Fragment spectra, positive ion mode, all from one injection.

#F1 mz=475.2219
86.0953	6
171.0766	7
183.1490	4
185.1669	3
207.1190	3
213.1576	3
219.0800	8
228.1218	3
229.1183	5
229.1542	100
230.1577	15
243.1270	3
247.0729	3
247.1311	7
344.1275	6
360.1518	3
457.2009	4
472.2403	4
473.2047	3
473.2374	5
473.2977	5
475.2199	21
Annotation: Likely formula C20H34N4O7S ([M+H]+, ion C20H35N4O7S+). Retention 2.8 min.
Peaks:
171.0766: C7H11N2O3+
183.1490: C10H19N2O+
229.1183: C10H17N2O4+
229.1542: C11H21N2O3+
344.1275: C14H22N3O5S+
475.2199: C20H35N4O7S+ (precursor)
Chance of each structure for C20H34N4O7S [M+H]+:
CCC(C)C(NC(=O)C1CCCN1C(=O)C(CCSC)NC(=O)C(N)CC(=O)O)C(=O)O (in silico): 0.09
CSCCC(NC(=O)C(N)CC(=O)O)C(=O)N1CCCC1C(=O)NC(CC(C)C)C(=O)O (in silico): 0.04
something else: 0.87

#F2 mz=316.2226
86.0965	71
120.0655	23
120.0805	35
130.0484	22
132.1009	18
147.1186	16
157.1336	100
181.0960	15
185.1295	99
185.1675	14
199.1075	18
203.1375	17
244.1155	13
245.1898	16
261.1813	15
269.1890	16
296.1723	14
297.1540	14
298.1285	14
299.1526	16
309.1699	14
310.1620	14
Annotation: Tentative composition C15H30N3O4+. Retention 2.6 min.

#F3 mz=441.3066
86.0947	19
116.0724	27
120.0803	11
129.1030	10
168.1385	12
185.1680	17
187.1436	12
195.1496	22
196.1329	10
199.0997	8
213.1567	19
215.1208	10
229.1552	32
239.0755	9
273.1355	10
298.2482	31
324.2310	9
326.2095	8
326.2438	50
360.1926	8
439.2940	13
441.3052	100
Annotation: Likely formula C22H40N4O5 ([M+H]+, ion C22H41N4O5+). Retention 2.8 min.
Peaks:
120.0803: C8H10N+
129.1030: C6H13N2O+
168.1385: C10H18NO+
187.1436: C9H19N2O2+
195.1496: C11H19N2O+
196.1329: C11H18NO2+
199.0997: C13H13NO+•
229.1552: C11H21N2O3+
298.2482: C16H32N3O2+
326.2438: C17H32N3O3+
441.3052: C22H41N4O5+ (precursor)

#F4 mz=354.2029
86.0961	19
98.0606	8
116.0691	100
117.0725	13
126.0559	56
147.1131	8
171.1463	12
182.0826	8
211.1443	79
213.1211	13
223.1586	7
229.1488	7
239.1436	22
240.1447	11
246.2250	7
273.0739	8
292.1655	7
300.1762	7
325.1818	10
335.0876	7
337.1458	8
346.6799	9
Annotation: Tentative composition C17H28N3O5+. A better scan would help confirm this. Retention 2.8 min.

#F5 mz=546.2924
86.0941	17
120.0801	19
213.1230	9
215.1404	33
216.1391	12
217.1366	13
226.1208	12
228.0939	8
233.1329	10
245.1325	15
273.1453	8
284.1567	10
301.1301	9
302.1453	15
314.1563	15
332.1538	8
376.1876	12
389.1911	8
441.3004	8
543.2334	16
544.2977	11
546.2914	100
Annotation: Tentative composition C27H40N5O7+. A better scan would help confirm this. Retention 2.8 min.
Peaks:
120.0801: C8H10N+
213.1230: C10H17N2O3+
215.1404: C13H17N3+•
216.1391: C14H18NO+
233.1329: C18H17+
245.1325: C19H17+
273.1453: C12H21N2O5+
284.1567: C8H22N5O6+
301.1301: C15H17N4O3+
302.1453: C11H20N5O5+
314.1563: C13H22N4O5+•
389.1911: C15H27N5O7+•
441.3004: C26H39N3O3+•
546.2914: C27H40N5O7+ (precursor)

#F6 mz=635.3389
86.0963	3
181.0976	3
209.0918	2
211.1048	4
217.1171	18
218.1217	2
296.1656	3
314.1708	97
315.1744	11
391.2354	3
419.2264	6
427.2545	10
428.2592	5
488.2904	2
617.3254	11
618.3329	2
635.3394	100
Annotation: Likely formula C30H46N6O9 ([M+H]+, ion C30H47N6O9+). Retention 2.7 min.
Peaks:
217.1171: C9H17N2O4+
314.1708: C14H24N3O5+
427.2545: C20H35N4O6+
617.3254: C30H45N6O8+ loss of H2O
635.3394: C30H47N6O9+ (precursor)

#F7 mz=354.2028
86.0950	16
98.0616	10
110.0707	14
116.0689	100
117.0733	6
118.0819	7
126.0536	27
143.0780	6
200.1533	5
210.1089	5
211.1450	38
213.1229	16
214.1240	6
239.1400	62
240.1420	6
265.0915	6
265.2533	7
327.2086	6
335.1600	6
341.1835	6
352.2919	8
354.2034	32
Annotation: Tentative composition C17H28N3O5+. A better scan would help confirm this. Retention 2.8 min.

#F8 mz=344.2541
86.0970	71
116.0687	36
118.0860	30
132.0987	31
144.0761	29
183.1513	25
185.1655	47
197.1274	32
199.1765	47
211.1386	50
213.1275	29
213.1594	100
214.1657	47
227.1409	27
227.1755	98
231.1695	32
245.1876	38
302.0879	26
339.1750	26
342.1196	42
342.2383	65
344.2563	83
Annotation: Tentative composition C17H34N3O4+. Retention 2.8 min.

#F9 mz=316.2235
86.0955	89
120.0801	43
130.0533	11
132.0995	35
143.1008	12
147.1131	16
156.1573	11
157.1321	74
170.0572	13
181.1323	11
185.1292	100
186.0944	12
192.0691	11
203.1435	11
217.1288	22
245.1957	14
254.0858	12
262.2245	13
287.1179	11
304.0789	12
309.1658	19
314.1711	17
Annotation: Tentative composition C15H30N3O4+. A better scan would help confirm this. Retention 2.6 min.

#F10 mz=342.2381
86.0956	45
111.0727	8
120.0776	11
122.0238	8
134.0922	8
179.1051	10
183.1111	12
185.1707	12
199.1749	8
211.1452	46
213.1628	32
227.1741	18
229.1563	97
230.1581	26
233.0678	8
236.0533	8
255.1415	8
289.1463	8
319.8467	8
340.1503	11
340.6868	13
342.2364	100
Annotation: [M+H]+ of C17H31N3O4; a weak lead is diprotin A, CCC(C)C(N)C(=O)N1CCCC1C(=O)NC(C(=O)O)C(C)CC or something close to it. Retention 2.7 min.
Peaks:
86.0956: C5H12N+
122.0238: C6H4NO2+
134.0922: C4H12N3O2+
179.1051: C9H13N3O+•
213.1628: C16H21+
227.1741: C12H23N2O2+
229.1563: C14H19N3+•
342.2364: C17H32N3O4+ (precursor)
Chance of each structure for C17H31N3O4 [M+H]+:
diprotin A, CCC(C)C(N)C(=O)N1CCCC1C(=O)NC(C(=O)O)C(C)CC: 0.29
Ile-Pro-Leu, CCC(C)C(N)C(=O)N1CCCC1C(=O)NC(CC(C)C)C(=O)O: 0.06
Ile-Ile-Pro, CCC(C)C(N)C(=O)NC(C(=O)N1CCCC1C(=O)O)C(C)CC: 0.05
Leu-Pro-Ile, CCC(C)C(NC(=O)C1CCCN1C(=O)C(N)CC(C)C)C(=O)O: 0.05
something else: 0.55

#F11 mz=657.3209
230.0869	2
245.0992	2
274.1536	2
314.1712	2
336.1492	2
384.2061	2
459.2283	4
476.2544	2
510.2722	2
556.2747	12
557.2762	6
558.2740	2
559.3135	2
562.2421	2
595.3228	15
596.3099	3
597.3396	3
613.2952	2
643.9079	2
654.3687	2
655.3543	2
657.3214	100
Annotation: Tentative composition C30H46N6NaO9+. Another ion of the same compound would help confirm this. Retention 2.7 min.
Peaks:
558.2740: C25H39N6NaO7+•
559.3135: C29H43N4O7+ loss of CH3N2NaO2
595.3228: C29H44N6NaO6+ loss of CH2O3
657.3214: C30H46N6NaO9+ (precursor)

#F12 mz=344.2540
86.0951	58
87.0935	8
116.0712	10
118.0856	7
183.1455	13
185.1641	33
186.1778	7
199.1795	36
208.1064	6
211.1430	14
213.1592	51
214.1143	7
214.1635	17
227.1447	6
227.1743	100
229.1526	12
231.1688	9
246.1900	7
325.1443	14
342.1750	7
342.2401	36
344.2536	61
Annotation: Tentative composition C17H34N3O4+. Retention 2.8 min.
Peaks:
116.0712: C5H10NO2+
118.0856: C5H12NO2+
185.1641: C10H21N2O+
199.1795: C11H23N2O+
211.1430: C11H19N2O2+
213.1592: C11H21N2O2+
227.1743: C12H23N2O2+
231.1688: C11H23N2O3+
344.2536: C17H34N3O4+ (precursor)

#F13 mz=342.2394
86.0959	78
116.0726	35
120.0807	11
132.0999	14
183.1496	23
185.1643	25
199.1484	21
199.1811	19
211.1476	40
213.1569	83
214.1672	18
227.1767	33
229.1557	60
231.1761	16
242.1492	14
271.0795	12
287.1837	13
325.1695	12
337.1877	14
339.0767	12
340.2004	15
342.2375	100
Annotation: The ion is C17H32N3O4+. A better scan would help confirm this. Retention 2.7 min.

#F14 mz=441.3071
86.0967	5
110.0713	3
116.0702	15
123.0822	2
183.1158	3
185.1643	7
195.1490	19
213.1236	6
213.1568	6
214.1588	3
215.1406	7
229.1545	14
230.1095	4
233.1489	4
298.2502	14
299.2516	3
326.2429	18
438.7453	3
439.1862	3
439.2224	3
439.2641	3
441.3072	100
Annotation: Likely formula C22H40N4O5 ([M+H]+, ion C22H41N4O5+). Retention 2.7 min.
Peaks:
86.0967: C5H12N+
110.0713: C5H8N3+
116.0702: C5H10NO2+
183.1158: C14H15+
185.1643: C10H21N2O+
195.1490: C11H19N2O+
213.1236: C10H17N2O3+
214.1588: C15H20N+
215.1406: C13H17N3+•
229.1545: C11H21N2O3+
230.1095: C18H14+•
233.1489: C10H21N2O4+
326.2429: C17H32N3O3+
441.3072: C22H41N4O5+ (precursor)

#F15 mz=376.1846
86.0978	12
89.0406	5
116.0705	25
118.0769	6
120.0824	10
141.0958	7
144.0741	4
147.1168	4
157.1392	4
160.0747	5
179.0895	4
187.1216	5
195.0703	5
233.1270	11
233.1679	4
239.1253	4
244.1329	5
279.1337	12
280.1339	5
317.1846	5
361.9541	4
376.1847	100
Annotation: Tentative composition C17H27N3NaO5+. Another ion of the same compound would help confirm this. Retention 2.8 min.

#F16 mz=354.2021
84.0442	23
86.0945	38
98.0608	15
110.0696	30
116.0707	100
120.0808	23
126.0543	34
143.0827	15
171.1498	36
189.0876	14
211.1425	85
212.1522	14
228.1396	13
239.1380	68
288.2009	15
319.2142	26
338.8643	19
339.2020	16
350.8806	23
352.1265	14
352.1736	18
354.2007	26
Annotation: Likely formula C17H27N3O5 ([M+H]+, ion C17H28N3O5+). Retention 2.8 min.

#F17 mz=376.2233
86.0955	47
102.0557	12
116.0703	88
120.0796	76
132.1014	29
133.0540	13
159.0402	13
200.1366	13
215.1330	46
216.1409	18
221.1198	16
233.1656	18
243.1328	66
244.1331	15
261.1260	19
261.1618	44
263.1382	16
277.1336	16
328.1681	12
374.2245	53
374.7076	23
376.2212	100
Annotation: Likely formula C20H29N3O4 ([M+H]+, ion C20H30N3O4+). Retention 2.6 min.

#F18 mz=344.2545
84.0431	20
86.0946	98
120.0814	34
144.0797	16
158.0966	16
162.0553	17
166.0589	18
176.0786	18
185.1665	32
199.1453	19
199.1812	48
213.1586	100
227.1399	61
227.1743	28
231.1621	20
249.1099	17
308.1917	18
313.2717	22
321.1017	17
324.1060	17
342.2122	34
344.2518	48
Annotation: The ion is C17H34N3O4+. A better scan would help confirm this. Retention 2.8 min.

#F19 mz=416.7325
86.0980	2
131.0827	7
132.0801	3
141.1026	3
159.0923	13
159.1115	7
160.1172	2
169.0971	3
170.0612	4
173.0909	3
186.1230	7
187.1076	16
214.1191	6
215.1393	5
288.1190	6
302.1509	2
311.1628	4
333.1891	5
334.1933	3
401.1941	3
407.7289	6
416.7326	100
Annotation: Fragments with one fitting formula: 141.1026 C7H13N2O+, 132.0801 C9H10N+. No confident formula. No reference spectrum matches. Retention 2.6 min.

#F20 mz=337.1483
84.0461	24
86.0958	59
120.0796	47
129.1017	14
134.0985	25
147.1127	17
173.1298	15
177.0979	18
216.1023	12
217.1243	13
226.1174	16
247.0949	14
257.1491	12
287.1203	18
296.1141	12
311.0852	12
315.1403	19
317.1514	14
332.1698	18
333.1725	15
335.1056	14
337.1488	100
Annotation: Fragments with one fitting formula: 147.1127 C6H15N2O2+, 86.0958 C5H12N+. No confident formula. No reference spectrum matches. Retention 2.7 min.

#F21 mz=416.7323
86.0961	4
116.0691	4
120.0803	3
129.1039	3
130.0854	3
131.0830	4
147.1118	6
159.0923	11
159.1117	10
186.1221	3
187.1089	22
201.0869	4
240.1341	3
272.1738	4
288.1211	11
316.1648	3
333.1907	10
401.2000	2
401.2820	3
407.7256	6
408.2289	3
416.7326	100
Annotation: Fragments with one fitting formula: 147.1118 C6H15N2O2+, 120.0803 C8H10N+, 86.0961 C5H12N+. No confident formula. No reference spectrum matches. Retention 2.6 min.

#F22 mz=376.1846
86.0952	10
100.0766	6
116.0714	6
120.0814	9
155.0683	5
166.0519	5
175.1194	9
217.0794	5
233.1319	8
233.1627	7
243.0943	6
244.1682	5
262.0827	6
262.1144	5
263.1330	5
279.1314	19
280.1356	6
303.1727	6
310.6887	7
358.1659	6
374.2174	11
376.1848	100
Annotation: Tentative composition C17H27N3NaO5+. Another ion of the same compound would help confirm this. Retention 2.8 min.
Peaks:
116.0714: C5H10NO2+
120.0814: C8H10N+
155.0683: C6H12NaO3+
166.0519: C11H6N2+•
175.1194: C9H16N2Na+
217.0794: C6H14N2NaO5+
233.1627: C12H22N2NaO+
243.0943: C8H16N2NaO5+
262.1144: C11H17N3NaO3+
279.1314: C12H20N2NaO4+ loss of C5H7NO
376.1848: C17H27N3NaO5+ (precursor)

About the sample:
Organism: Mus musculus
Mass spectrometer: maXis
Preparation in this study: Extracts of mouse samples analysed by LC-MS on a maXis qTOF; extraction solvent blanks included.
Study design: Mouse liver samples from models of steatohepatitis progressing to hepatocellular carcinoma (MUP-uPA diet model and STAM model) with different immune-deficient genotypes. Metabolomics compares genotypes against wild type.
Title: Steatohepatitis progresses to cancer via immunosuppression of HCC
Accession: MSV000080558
